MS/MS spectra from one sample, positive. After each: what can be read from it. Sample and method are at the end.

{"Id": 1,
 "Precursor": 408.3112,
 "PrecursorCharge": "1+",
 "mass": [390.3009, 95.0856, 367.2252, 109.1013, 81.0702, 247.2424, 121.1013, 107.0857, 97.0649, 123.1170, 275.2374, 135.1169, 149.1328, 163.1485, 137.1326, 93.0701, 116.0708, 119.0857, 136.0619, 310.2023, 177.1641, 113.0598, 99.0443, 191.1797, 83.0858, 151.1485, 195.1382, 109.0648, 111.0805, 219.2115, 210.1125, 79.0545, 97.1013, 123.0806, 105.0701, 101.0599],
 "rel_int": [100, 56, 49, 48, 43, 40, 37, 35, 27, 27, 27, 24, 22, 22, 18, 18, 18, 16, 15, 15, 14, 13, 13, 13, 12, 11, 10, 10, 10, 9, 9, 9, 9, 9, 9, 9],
 "assignment": ["C24H40NO3+ (H2O lost)", "C7H11+", "", "C8H13+", "C6H9+", "C18H31+", "C9H13+", "C8H11+", "C6H9O+", "C9H15+", "C19H31O+", "C10H15+", "C11H17+", "C12H19+", "C10H17+", "C7H9+", "C5H10NO2+", "C9H11+", "", "C17H28NO4+ (C7H14 lost)", "C13H21+", "C6H9O2+", "C5H7O2+", "C14H23+", "C6H11+", "C11H19+", "C12H19O2+", "C7H9O+", "C7H11O+", "C16H27+", "C11H16NO3+", "C6H7+", "C7H13+", "C8H11O+", "C8H9+", "C5H9O2+"]}
Result: Ion C24H42NO4+, likely [M+H]+ of C24H41NO4; structure open. RT 10.8 min.

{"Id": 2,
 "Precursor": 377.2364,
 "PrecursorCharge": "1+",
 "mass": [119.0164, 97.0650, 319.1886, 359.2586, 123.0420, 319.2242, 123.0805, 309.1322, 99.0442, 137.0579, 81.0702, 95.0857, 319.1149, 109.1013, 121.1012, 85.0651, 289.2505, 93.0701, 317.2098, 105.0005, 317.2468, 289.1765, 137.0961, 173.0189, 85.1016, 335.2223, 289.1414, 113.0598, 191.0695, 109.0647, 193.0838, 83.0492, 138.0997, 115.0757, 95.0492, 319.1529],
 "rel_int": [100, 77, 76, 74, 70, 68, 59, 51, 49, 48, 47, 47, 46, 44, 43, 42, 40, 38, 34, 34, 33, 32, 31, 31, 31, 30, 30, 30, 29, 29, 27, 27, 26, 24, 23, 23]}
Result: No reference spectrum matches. Formula: undetermined. Low-mass fragments fit 137.0961 C9H13O+, 123.0805 C8H11O+, 121.1012 C9H13+, 115.0757 C6H11O2+, 113.0598 C6H9O2+, 109.1013 C8H13+, 109.0647 C7H9O+, 99.0442 C5H7O2+, 97.0650 C6H9O+, 95.0857 C7H11+, 95.0492 C6H7O+, 93.0701 C7H9+, 85.1016 C6H13+, 85.0651 C5H9O+, 83.0492 C5H7O+, 81.0702 C6H9+. RT 10.8 min.

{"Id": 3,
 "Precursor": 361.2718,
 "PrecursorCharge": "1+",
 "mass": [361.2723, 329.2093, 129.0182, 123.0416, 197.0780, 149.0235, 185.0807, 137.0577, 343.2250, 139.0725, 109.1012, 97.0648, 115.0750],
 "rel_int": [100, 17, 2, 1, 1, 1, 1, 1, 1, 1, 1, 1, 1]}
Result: Composition C21H38NaO3+; not identified further. Another ion of the same compound would help confirm this. RT 10.8 min.

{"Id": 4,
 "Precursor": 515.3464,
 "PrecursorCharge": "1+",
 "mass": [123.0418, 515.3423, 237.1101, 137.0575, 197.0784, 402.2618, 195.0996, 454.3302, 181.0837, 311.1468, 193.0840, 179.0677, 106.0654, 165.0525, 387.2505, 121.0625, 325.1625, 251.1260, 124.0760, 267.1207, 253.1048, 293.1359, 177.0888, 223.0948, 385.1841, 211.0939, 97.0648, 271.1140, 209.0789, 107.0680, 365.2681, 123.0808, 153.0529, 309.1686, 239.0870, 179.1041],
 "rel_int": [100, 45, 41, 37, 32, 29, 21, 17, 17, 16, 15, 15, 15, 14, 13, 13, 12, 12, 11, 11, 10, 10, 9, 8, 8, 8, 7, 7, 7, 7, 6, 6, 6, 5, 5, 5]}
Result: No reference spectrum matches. Formula: undetermined. Low-mass fragments fit 124.0760 C7H10NO+, 123.0808 C8H11O+, 106.0654 C7H8N+, 97.0648 C6H9O+. RT 10.7 min.

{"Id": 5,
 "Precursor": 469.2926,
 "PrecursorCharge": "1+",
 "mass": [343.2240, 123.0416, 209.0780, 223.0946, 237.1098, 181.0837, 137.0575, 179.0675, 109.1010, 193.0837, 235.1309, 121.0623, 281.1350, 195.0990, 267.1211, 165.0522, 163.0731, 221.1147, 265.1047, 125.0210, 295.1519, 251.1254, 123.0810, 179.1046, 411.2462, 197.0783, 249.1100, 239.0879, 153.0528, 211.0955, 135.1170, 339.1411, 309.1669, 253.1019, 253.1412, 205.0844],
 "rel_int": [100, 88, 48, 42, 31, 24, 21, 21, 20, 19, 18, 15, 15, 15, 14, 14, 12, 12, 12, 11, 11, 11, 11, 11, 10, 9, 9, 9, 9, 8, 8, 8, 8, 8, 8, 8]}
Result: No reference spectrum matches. Formula: undetermined. Low-mass fragments fit 135.1170 C10H15+, 123.0810 C8H11O+, 109.1010 C8H13+. RT 11.1 min.

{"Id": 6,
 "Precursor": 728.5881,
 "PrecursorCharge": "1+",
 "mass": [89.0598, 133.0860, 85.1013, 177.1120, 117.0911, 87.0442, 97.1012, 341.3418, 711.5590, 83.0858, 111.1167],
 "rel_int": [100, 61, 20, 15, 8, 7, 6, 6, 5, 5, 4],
 "assignment": ["", "", "C6H13+", "", "C6H13O2+", "C4H7O2+", "C7H13+", "C22H45O2+", "", "C6H11+", "C8H15+"]}
Result: Tentatively CCCCCCCCCCCCCCCCCCOCCOCCOCCOCCOCCOCCOCCOCCOCCOCCO or a related isomer (C38H78O11, [M+NH4]+). RT 12.5 min.
Ranked candidates for C38H78O11 [M+NH4]+: 53% CCCCCCCCCCCCCCCCCCOCCOCCOCCOCCOCCOCCOCCOCCOCCOCCO; 47% other

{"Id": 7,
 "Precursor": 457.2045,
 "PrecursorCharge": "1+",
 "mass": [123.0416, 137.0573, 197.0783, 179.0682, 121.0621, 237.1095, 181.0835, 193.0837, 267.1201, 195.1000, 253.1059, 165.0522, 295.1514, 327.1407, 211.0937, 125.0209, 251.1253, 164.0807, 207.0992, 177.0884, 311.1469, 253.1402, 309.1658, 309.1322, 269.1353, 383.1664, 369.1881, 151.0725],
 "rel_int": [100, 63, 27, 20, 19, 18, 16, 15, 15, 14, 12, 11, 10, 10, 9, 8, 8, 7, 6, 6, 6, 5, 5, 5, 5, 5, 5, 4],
 "assignment": ["C5H8NaO2+", "C6H10NaO2+", "C8H14NaO4+", "C8H12NaO3+", "C6H10NaO+", "C11H18NaO4+", "C8H14NaO3+", "C9H14NaO3+", "C12H20NaO5+", "C9H16NaO3+", "C11H18NaO5+", "C7H10NaO3+", "C14H24NaO5+", "C14H24NaO7+", "C9H16NaO4+", "C4H6NaO3+", "C12H20NaO4+", "", "C10H16NaO3+", "C9H14NaO2+", "C14H24NaO6+", "", "", "", "C12H22NaO5+", "", "C17H30NaO7+ (C3H4O3 lost)", "C7H12NaO2+"]}
Result: Ion C20H34NaO10+, likely [M+Na]+ of C20H34O10; structure open. RT 12.7 min.

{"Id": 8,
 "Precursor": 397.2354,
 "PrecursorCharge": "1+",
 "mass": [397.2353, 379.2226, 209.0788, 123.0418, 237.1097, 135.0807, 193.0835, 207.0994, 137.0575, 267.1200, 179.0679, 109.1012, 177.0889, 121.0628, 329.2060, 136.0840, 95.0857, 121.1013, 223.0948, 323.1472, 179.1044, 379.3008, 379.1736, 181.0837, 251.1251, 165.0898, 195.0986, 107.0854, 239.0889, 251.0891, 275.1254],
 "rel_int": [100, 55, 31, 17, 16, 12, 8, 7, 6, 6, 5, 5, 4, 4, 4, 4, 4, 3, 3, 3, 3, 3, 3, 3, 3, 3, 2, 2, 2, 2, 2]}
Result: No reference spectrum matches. Formula: undetermined. Low-mass fragments fit 135.0807 C9H11O+, 121.1013 C9H13+, 109.1012 C8H13+, 95.0857 C7H11+. RT 10.6 min.

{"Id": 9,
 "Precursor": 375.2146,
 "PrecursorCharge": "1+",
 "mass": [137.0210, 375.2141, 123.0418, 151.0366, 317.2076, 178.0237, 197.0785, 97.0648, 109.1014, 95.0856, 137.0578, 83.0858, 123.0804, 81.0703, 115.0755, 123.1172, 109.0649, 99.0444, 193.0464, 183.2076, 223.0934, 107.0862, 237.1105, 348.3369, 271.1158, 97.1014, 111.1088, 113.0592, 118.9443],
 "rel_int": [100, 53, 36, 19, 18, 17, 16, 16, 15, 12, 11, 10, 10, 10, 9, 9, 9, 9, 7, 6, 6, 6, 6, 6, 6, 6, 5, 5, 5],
 "assignment": ["C5H6NaO3+", "C20H32NaO5+ precursor", "C5H8NaO2+", "C6H8NaO3+", "", "C7H7NaO4+•", "C8H14NaO4+", "C6H9O+", "C8H13+", "C7H11+", "C6H10NaO2+", "C6H11+", "C8H11O+", "C6H9+", "C6H11O2+", "C9H15+", "C7H9O+", "C5H7O2+", "C8H10NaO4+", "", "C10H16NaO4+", "C8H11+", "C11H18NaO4+", "", "", "C7H13+", "", "C6H9O2+", ""]}
Result: Ion C20H32NaO5+, likely [M+Na]+ of C20H32O5; structure open. RT 11.0 min.

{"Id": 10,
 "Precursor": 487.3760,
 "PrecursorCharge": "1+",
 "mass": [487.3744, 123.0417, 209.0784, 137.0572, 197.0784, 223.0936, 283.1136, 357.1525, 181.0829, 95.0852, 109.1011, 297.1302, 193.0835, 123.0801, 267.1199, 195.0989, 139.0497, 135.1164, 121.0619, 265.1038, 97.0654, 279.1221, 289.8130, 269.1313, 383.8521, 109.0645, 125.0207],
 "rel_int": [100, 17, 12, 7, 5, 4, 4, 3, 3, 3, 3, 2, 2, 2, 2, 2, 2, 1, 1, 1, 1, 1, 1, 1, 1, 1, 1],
 "assignment": ["C29H52NaO4+ precursor", "C5H8NaO2+", "C9H14NaO4+", "C6H10NaO2+", "C8H14NaO4+", "C10H16NaO4+", "", "", "C8H14NaO3+", "C7H11+", "C8H13+", "", "C9H14NaO3+", "C8H11O+", "", "C9H16NaO3+", "", "C10H15+", "C6H10NaO+", "", "C6H9O+", "", "", "", "", "C7H9O+", "C4H6NaO3+"]}
Result: Ion formula probably C29H52NaO4+. Another ion of the same compound would help confirm this. RT 11.8 min.

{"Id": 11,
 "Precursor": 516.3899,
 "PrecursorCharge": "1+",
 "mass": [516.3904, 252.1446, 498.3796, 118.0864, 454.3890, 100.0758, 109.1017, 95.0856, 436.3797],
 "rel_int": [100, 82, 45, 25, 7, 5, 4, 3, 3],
 "assignment": ["C28H54NO7+ precursor", "C10H22NO6+", "C28H52NO6+ (H2O lost)", "C5H12NO2+", "C27H52NO4+ (CH2O3 lost)", "C5H10NO+", "C8H13+", "C7H11+", "C27H50NO3+ (CH4O4 lost)"]}
Result: Tentatively LDGCC 18:1, CCCCCCCCC=CCCCCCCCC(=O)OCC(O)COC(OCC[N+](C)(C)C)C(=O)[O-] or a related isomer (C28H53NO7, [M+H]+). RT 10.6 min.
Ranked candidates for C28H53NO7 [M+H]+: 28% LDGCC 18:1, CCCCCCCCC=CCCCCCCCC(=O)OCC(O)COC(OCC[N+](C)(C)C)C(=O)[O-]; 72% other

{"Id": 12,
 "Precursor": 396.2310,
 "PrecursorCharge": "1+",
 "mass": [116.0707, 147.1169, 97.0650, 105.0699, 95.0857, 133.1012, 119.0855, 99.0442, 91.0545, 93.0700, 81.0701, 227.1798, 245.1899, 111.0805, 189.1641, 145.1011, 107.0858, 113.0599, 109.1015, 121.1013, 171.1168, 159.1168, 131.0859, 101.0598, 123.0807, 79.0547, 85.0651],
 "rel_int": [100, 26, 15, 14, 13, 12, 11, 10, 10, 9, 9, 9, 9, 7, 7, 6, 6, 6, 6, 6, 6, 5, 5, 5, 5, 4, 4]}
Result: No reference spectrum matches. Formula candidates: C21H35NO4P+ (100% of fragment height). Low-mass fragments fit 171.1168 C13H15+, 147.1169 C11H15+, 145.1011 C11H13+, 133.1012 C10H13+, 121.1013 C9H13+, 119.0855 C9H11+, 116.0707 C5H10NO2+, 113.0599 C6H9O2+, 111.0805 C7H11O+, 109.1015 C8H13+, 107.0858 C8H11+, 105.0699 C8H9+, 99.0442 C5H7O2+, 97.0650 C6H9O+, 95.0857 C7H11+, 93.0700 C7H9+, 91.0545 C7H7+, 81.0701 C6H9+. RT 10.8 min.

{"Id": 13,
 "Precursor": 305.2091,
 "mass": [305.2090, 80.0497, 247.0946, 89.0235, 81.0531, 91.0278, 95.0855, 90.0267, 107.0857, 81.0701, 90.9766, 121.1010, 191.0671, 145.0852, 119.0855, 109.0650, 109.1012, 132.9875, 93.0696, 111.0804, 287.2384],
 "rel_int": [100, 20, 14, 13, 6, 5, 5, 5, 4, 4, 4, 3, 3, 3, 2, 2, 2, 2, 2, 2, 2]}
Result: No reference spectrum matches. Formula: undetermined. Low-mass fragments fit 121.1010 C9H13+, 111.0804 C7H11O+, 109.1012 C8H13+, 109.0650 C7H9O+, 107.0857 C8H11+, 95.0855 C7H11+, 93.0696 C7H9+, 89.0235 C3H5O3+, 81.0701 C6H9+, 80.0497 C5H6N+. RT 10.8 min.

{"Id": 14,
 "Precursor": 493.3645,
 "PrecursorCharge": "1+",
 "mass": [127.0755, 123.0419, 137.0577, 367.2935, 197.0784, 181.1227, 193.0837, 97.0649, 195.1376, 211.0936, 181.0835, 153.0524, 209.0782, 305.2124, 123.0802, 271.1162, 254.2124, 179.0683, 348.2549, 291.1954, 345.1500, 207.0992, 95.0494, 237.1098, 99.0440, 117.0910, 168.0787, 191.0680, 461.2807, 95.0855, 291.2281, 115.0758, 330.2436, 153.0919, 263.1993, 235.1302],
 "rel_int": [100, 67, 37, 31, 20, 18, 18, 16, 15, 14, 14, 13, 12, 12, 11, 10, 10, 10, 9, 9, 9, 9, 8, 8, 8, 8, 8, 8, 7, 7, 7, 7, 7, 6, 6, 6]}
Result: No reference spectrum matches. Formula: undetermined. Low-mass fragments fit 127.0755 C7H11O2+, 123.0802 C8H11O+, 117.0910 C6H13O2+, 115.0758 C6H11O2+, 99.0440 C5H7O2+, 97.0649 C6H9O+, 95.0855 C7H11+, 95.0494 C6H7O+. RT 10.7 min.

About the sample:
Source given for the study: Coral
Instrument: Q Exactive
Study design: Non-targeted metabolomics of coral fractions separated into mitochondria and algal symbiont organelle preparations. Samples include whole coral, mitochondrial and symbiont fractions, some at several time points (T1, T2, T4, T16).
Study: Coral Organelles
Tags: Coral, non-targted metabolomics
